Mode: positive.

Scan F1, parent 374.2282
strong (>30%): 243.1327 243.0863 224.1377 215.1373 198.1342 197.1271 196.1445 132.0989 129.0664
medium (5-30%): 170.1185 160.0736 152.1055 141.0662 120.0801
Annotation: Tentative composition C17H32N3O6+. A better scan would help confirm this. (p = 0.72). Elutes at 3.3 min.
Peak assignments: 243.1327 = C11H19N2O4+ | 243.0863 = C11H15O6+ | 224.1377 = C11H18N3O2+ | 215.1373 = C10H19N2O3+ | 197.1271 = C10H17N2O2+ | 196.1445 = C10H18N3O+ | 152.1055 = C9H14NO+ | 141.0662 = C6H9N2O2+ | 120.0801 = C8H10N+
Possible structures for C17H31N3O6 [M+H]+ (probability): Glu-Leu-Leu, CC(C)CC(NC(=O)C(CC(C)C)NC(=O)C(N)CCC(=O)O)C(=O)O 6% | Glu-Leu-Ile, CCC(C)C(NC(=O)C(CC(C)C)NC(=O)C(N)CCC(=O)O)C(=O)O 4% | CC(C)CC(NC(=O)C(CC(C)C)NC(=O)CCC(N)C(=O)O)C(=O)O 4% | Glu-Ile-Leu, CCC(C)C(NC(=O)C(N)CCC(=O)O)C(=O)NC(CC(C)C)C(=O)O 4% | other 82%

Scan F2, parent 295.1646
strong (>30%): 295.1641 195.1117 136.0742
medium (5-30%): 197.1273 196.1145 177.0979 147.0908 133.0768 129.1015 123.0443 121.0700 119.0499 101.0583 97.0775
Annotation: Ion C15H23N2O4+, likely [M+H]+ of C15H22N2O4; structure open. A better scan would help confirm this. (p = 0.87). Elutes at 2.5 min.
Peak assignments: 295.1641 = precursor | 197.1273 = C10H17N2O2+ loss of C5H6O2 | 195.1117 = C10H15N2O2+ | 147.0908 = C9H11N2+ | 136.0742 = C8H10NO+ | 129.1015 = C6H13N2O+ | 123.0443 = C7H7O2+

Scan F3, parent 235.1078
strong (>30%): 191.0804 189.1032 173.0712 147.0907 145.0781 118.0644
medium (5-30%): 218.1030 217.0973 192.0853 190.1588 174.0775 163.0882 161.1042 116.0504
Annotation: Ion C12H15N2O3+, likely [M+H]+ of C12H14N2O3; structure open. A better scan would help confirm this. (p = 0.75). Elutes at 3.8 min.
Peak assignments: 217.0973 = C12H13N2O2+ loss of H2O | 191.0804 = C10H11N2O2+ loss of C2H4O | 173.0712 = C10H9N2O+ loss of C2H6O2 | 147.0907 = C9H11N2+ loss of C3H4O3 | 118.0644 = C8H8N+

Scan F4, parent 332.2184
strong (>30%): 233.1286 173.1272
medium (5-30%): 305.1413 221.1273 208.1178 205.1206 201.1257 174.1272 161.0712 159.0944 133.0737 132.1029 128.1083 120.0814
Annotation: Ion C15H30N3O5+, likely [M+H]+ of C15H29N3O5; structure open. A better scan would help confirm this. (p = 0.77). Elutes at 3.4 min.
Peak assignments: 233.1286 = C13H17N2O2+ loss of C2H13NO3 | 221.1273 = C12H17N2O2+ | 208.1178 = C8H18NO5+ | 205.1206 = C13H17O2+ | 201.1257 = C14H17O+ | 174.1272 = C12H16N+ | 173.1272 = C8H17N2O2+ | 161.0712 = C9H9N2O+

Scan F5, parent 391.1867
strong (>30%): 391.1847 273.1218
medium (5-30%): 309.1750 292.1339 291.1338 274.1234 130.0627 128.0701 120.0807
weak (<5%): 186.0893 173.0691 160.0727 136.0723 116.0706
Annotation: Small ions: 128.0701 C6H10NO2+, 120.0807 C8H10N+, 116.0706 C5H10NO2+. Elutes at 3.4 min.

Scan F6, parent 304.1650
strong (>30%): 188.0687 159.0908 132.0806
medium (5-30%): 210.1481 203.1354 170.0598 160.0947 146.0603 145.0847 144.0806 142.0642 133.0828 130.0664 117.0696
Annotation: Ion C16H22N3O3+, likely [M+H]+ of C16H21N3O3; structure open. (p = 0.79). Elutes at 2.8 min.
Peak assignments: 210.1481 = C12H20NO2+ loss of C4H2N2O | 170.0598 = C11H8NO+ | 159.0908 = C10H11N2+ | 146.0603 = C9H8NO+ | 145.0847 = C7H13O3+ | 144.0806 = C10H10N+ | 142.0642 = C10H8N+ | 132.0806 = C9H10N+ | 117.0696 = C9H9+
Possible structures for C16H21N3O3 [M+H]+ (probability): tryptophylvaline, CC(C)C(NC(=O)C(N)Cc1c[nH]c2ccccc12)C(=O)O 14% | Val-trp, CC(C)C(N)C(=O)NC(Cc1c[nH]c2ccccc12)C(=O)O 6% | 2-(2-aminopentanoylamino)-3-(1H-indol-3-yl)propanoic acid, CCCC(N)C(=O)NC(Cc1c[nH]c2ccccc12)C(=O)O 5% | other 75%

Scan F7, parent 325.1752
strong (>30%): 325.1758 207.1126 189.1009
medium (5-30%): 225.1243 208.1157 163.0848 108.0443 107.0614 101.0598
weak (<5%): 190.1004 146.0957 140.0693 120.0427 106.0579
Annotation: Tentative composition C16H25N2O5+. (p = 0.84). Elutes at 2.4 min.
Peak assignments: 325.1758 = precursor | 207.1126 = C11H15N2O2+ | 189.1009 = C11H13N2O+ | 146.0957 = C10H12N+ | 140.0693 = C7H10NO2+ | 108.0443 = C6H6NO+ | 101.0598 = C5H9O2+

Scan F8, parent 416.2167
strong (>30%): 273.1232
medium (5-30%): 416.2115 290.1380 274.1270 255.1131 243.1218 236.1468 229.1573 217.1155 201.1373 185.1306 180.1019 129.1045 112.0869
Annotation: Tentative composition C22H30N3O5+. (p = 0.54). Elutes at 4.0 min.
Peak assignments: 416.2115 = precursor | 290.1380 = C16H20NO4+ | 273.1232 = C15H17N2O3+ | 243.1218 = C12H19O5+ | 229.1573 = C16H21O+ | 201.1373 = C13H17N2+ | 112.0869 = C5H10N3+

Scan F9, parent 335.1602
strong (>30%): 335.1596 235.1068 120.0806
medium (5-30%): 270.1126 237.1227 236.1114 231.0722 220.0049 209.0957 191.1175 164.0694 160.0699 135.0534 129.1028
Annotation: Tentative composition C17H23N2O5+. A better scan would help confirm this. Elutes at 3.1 min.

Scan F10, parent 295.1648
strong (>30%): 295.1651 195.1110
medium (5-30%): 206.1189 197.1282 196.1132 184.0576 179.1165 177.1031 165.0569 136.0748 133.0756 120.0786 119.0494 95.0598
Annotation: Tentative composition C15H23N2O4+. A better scan would help confirm this. Elutes at 2.5 min.

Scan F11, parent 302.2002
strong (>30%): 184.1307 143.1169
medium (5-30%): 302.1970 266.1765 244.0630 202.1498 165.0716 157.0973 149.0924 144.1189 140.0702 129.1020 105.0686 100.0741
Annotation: Small ions: 143.1169 C7H15N2O+, 129.1020 C6H13N2O+. Elutes at 3.4 min.

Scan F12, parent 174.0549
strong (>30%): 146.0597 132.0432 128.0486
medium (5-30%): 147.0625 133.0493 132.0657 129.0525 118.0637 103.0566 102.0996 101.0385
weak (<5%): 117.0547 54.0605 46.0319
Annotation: Ion formula C10H8NO2+; adduct and structure open. A better scan would help confirm this. (p = 0.97). Elutes at 2.9 min.
Peak assignments: 146.0597 = C9H8NO+ loss of CO | 132.0432 = C8H6NO+ loss of C2H2O | 128.0486 = C9H6N+ loss of CH2O2 | 101.0385 = C8H5+ loss of C2H3NO2
Possible structures (probability): (2-oxo-2,3-dihydro-1H-indol-3-yl)acetic acid, O=C(O)CC1C(O)=Nc2ccccc21 as [M+H-H2O]+ 8% | 1-Nitroso-2-naphthol, O=Nc1c(O)ccc2ccccc12 as [M+H]+ 6% | 2-quinolinecarboxylic acid, O=C(O)c1ccc2ccccc2n1 as [M+H]+ 4% | other 82%

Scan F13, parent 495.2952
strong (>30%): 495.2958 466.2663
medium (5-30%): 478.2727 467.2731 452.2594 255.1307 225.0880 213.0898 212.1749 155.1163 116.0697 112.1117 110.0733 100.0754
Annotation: Ion formula C28H39N4O4+; adduct and structure open. A better scan would help confirm this. Elutes at 3.1 min.

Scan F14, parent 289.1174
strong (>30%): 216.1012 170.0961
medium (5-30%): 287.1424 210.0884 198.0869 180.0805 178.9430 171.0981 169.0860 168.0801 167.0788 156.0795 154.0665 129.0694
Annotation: Ion C15H17N2O4+, likely [M+H]+ of C15H16N2O4; structure open. (p = 0.87). Elutes at 2.8 min.
Peak assignments: 216.1012 = C13H14NO2+ loss of C2H3NO2 | 210.0884 = C11H14O4+• | 180.0805 = C13H10N+ | 170.0961 = C12H12N+ | 169.0860 = C9H13O3+ | 168.0801 = C12H10N+ | 156.0795 = C11H10N+ | 129.0694 = C10H9+

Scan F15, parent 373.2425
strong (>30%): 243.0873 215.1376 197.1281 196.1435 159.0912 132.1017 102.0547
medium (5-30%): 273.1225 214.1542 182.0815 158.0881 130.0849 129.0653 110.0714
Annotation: Ion C17H33N4O5+, likely [M+H]+ of C17H32N4O5; structure open. A better scan would help confirm this. (p = 0.80). Elutes at 3.2 min.
Peak assignments: 215.1376 = C10H19N2O3+ | 214.1542 = C10H20N3O2+ | 197.1281 = C10H17N2O2+ | 196.1435 = C10H18N3O+ | 182.0815 = C9H12NO3+ | 159.0912 = C10H11N2+ | 132.1017 = C6H14NO2+ | 130.0849 = C6H12NO2+ | 129.0653 = C5H9N2O2+ | 110.0714 = C5H8N3+ | 102.0547 = C4H8NO2+

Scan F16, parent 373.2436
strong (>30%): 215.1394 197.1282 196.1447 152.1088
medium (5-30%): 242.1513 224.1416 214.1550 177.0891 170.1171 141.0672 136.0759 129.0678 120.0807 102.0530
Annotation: Ion C17H33N4O5+, likely [M+H]+ of C17H32N4O5; structure open. A better scan would help confirm this. (p = 0.81). Elutes at 3.4 min.
Peak assignments: 224.1416 = C16H18N+ | 214.1550 = C10H20N3O2+ | 197.1282 = C10H17N2O2+ | 177.0891 = C9H11N3O+• | 170.1171 = C9H16NO2+ | 136.0759 = C8H10NO+ | 120.0807 = C8H10N+

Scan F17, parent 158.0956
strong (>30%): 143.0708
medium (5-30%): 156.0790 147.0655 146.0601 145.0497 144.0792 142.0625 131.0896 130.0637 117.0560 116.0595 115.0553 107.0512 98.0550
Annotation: Tentative composition C11H12N+. A better scan would help confirm this. Much of the strong signal is not assigned to this ion. Elutes at 2.2 min.

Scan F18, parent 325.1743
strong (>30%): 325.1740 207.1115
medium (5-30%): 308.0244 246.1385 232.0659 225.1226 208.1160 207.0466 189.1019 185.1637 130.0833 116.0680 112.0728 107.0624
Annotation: Tentative composition C16H25N2O5+. A better scan would help confirm this. (p = 0.73). Elutes at 2.2 min.
Peak assignments: 325.1740 = precursor | 225.1226 = C11H17N2O3+ | 207.1115 = C11H15N2O2+ | 189.1019 = C11H13N2O+ | 185.1637 = C10H21N2O+

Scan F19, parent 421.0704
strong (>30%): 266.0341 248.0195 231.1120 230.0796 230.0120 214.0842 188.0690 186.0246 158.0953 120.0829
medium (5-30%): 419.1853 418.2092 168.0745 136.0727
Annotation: Small ions: 158.0953 C11H12N+. Elutes at 2.9 min.

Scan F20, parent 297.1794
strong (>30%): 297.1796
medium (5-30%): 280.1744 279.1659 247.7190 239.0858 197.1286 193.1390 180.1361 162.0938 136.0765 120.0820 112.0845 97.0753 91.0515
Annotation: Tentative composition C15H25N2O4+. A better scan would help confirm this. Elutes at 3.1 min.

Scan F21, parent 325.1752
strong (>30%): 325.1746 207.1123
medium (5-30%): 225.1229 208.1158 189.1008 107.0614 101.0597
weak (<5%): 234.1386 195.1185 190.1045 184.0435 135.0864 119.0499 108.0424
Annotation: Ion C16H25N2O5+, likely [M+H]+ of C16H24N2O5; structure open. A better scan would help confirm this. (p = 0.70). Elutes at 2.5 min.
Peak assignments: 325.1746 = precursor | 225.1229 = C11H17N2O3+ | 207.1123 = C11H15N2O2+ | 189.1008 = C11H13N2O+ | 101.0597 = C5H9O2+

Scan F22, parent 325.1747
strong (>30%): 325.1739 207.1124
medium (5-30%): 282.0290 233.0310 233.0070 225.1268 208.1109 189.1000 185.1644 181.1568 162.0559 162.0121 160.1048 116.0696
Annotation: Tentative composition C16H25N2O5+. (p = 0.55). Elutes at 2.2 min.
Peak assignments: 325.1739 = precursor | 208.1109 = C15H14N+ | 207.1124 = C11H15N2O2+ | 185.1644 = C10H21N2O+ | 116.0696 = C5H10NO2+

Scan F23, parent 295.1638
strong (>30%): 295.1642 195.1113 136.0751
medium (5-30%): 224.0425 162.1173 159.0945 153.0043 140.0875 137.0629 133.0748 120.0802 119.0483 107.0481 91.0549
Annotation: Tentative composition C15H23N2O4+. (p = 0.51). Elutes at 2.2 min.
Peak assignments: 295.1642 = precursor | 195.1113 = C10H15N2O2+ | 136.0751 = C8H10NO+ | 133.0748 = C8H9N2+ | 120.0802 = C8H10N+ | 119.0483 = C8H7O+ | 107.0481 = C7H7O+ | 91.0549 = C7H7+

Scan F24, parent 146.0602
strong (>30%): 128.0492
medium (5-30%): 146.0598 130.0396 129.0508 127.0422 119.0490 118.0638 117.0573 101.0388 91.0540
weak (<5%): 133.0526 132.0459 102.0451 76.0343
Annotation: Ion formula C9H8NO+; adduct and structure open. A better scan would help confirm this. (p = 0.97). Elutes at 2.9 min.
Peak assignments: 146.0598 = precursor | 128.0492 = C9H6N+ loss of H2O | 119.0490 = C8H7O+ loss of HCN | 118.0638 = C8H8N+ loss of CO | 117.0573 = C8H7N+• | 101.0388 = C8H5+ loss of CH3NO | 91.0540 = C7H7+ loss of C2HNO

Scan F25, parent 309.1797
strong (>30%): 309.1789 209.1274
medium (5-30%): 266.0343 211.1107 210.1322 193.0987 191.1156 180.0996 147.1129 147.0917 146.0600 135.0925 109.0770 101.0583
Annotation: Tentative composition C16H25N2O4+. (p = 0.57). Elutes at 3.0 min.
Peak assignments: 309.1789 = precursor | 211.1107 = C15H15O+ loss of CH10N2O3 | 209.1274 = C11H17N2O2+ | 147.1129 = C6H15N2O2+ | 147.0917 = C9H11N2+ | 146.0600 = C9H8NO+

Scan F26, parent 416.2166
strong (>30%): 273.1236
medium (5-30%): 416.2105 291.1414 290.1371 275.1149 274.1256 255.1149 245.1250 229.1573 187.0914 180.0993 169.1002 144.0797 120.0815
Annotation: Tentative composition C22H30N3O5+. Elutes at 3.9 min.

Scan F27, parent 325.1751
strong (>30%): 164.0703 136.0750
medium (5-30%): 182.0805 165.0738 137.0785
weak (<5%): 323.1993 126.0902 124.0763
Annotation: Tentative composition C16H25N2O5+. This spectrum alone may not be enough to confirm it. (p = 0.71). Elutes at 3.7 min.
Peak assignments: 182.0805 = C9H12NO3+ | 164.0703 = C9H10NO2+ | 136.0750 = C8H10NO+

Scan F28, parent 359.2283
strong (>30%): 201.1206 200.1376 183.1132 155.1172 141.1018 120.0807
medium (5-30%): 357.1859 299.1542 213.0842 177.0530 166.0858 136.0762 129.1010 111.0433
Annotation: [M+H]+ of C16H30N4O5; a weak lead is Asn-Ile-Leu, CCC(C)C(NC(=O)C(N)CC(N)=O)C(=O)NC(CC(C)C)C(=O)O or something close to it. A better scan would help confirm this. (p = 0.51). Elutes at 3.4 min.
Peak assignments: 200.1376 = C9H18N3O2+ | 166.0858 = C9H12NO2+ | 155.1172 = C8H15N2O+ | 141.1018 = C7H13N2O+ | 129.1010 = C6H13N2O+ | 120.0807 = C8H10N+ | 111.0433 = C6H7O2+

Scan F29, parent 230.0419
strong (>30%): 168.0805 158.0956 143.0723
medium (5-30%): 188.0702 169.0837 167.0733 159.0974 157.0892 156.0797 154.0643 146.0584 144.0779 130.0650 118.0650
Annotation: Tentative composition C10H9NNaO4+. This ion alone may not settle the call. Much of the strong signal is not assigned to this ion. Elutes at 2.1 min.

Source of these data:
Listed for the study as a whole: Homo sapiens, Rattus norvegicus
Acquired on: maXis
Preparation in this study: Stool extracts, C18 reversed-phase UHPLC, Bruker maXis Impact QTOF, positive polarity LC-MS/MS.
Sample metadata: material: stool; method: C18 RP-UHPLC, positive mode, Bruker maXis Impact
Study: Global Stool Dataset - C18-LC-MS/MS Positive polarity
